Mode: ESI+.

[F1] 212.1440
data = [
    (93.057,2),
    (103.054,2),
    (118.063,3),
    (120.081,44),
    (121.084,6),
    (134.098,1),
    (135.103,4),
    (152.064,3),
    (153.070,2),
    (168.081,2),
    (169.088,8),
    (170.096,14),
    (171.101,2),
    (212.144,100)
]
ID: [M+H]+ of C15H17N; best candidate, uncertain: N-phenyl-4-propan-2-ylaniline, CC(C)c1ccc(Nc2ccccc2)cc1. tR 375 s.
Assigned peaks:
  m/z 103.054 C8H7+
  m/z 120.081 C8H10N+ loss of C7H8
  m/z 153.070 C12H9+ loss of C3H9N
  m/z 169.088 C12H11N+•
  m/z 170.096 C12H12N+ loss of C3H6
  m/z 212.144 C15H18N+ precursor
Candidates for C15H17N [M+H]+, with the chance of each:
  N-phenyl-4-propan-2-ylaniline, CC(C)c1ccc(Nc2ccccc2)cc1: 66%
  other: 34%

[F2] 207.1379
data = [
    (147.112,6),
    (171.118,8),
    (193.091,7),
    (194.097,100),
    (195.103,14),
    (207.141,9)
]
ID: Not annotated. tR 313 s.

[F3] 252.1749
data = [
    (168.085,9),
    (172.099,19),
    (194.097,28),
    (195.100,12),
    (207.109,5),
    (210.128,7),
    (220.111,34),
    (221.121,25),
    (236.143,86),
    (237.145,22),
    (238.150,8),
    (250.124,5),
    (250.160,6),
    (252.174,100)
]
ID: Tentative composition C18H22N+. tR 417 s.

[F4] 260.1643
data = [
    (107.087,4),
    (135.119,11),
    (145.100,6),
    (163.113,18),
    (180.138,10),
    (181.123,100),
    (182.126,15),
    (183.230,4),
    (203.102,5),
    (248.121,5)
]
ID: Tentative composition C14H23NNaO2+. This ion alone may not settle the call. tR 204 s.
Assigned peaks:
  m/z 145.100 C11H13+
  m/z 180.138 C11H18NO+ loss of C3H5NaO
  m/z 181.123 C11H17O2+ loss of C3H6NNa

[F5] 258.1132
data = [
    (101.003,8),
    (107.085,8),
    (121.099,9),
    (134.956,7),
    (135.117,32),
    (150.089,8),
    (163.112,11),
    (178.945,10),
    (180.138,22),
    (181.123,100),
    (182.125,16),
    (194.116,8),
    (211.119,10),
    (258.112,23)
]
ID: By mass alone: 107.085 C8H11+. tR 205 s.

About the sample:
Source: Cyanobacteria
Mass spectrometer: maXis
Study: Cyanobacteria Plate 32 33 34
